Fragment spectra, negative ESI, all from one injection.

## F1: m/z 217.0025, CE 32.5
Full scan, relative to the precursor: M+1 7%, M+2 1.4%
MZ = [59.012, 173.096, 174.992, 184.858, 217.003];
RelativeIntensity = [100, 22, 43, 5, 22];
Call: Precursor loses C2H2O to 174.992. It comes off at 1.0 min.

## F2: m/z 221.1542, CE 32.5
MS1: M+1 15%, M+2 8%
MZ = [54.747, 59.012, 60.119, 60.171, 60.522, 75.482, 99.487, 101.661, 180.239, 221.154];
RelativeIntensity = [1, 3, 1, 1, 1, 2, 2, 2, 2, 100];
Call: Ion formula C14H21O2-; adduct and structure open. Possibly formed in the source. It comes off at 1.0 min.

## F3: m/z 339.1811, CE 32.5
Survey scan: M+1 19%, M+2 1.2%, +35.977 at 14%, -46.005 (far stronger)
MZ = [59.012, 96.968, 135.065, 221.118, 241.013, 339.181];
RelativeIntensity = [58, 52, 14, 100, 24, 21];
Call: Ion formula C18H27O6-; adduct and structure open. This ion alone may not settle the call. It comes off at 1.0 min.

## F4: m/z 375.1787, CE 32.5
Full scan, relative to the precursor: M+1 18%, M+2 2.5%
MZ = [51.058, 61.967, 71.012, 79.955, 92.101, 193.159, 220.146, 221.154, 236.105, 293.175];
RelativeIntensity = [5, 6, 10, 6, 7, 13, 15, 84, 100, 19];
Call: Not annotated. It comes off at 1.0 min.

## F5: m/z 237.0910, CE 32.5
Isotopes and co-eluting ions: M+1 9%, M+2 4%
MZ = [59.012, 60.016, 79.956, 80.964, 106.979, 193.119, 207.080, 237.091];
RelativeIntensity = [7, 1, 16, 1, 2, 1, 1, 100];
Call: [M-H]- of C8H18N2O4S, probably 4-(2-Hydroxyethyl)-1-piperazineethanesulfonic acid, O=S(=O)(O)CCN1CCN(CCO)CC1. It comes off at 1.0 min.

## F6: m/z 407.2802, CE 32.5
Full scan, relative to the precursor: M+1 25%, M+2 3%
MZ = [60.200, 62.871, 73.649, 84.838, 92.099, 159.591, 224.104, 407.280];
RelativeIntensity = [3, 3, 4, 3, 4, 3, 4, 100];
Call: Ion formula C24H39O5-; adduct and structure open. This scan alone may not settle the call. It comes off at 1.1 min.

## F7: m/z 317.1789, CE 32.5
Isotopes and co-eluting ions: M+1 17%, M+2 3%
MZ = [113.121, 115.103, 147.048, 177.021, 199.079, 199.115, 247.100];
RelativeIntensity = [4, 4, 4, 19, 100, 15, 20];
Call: Candidate ion formulas, none certain: C16H29O4S- 0.89. If right, neutral C16H30O4S, [M-H]-. Under C16H29O4S-: fragments: 247.100 C11H19O4S-, 199.115 C11H19OS-, 199.079 C10H15O2S-, 177.021 C6H9O4S-, 147.048 C6H11O2S-. It comes off at 1.4 min.

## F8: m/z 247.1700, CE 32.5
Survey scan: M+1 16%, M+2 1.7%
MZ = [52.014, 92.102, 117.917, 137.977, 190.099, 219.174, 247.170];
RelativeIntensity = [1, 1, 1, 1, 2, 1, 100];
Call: Ion formula probably C16H23O2-. It comes off at 1.5 min.
Peak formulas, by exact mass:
  m/z 190.099 C12H14O2-•
  m/z 219.174 C15H23O-
  m/z 247.170 C16H23O2- precursor

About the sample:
Species: Homo sapiens
MS platform: Thermo Q Exactive Orbitrap
Material: cultured CD34+-derived reticulocytes
Method: lipidomics, negative mode
Extract: MeOH:MeCN:H2O (5:3:2)
Project: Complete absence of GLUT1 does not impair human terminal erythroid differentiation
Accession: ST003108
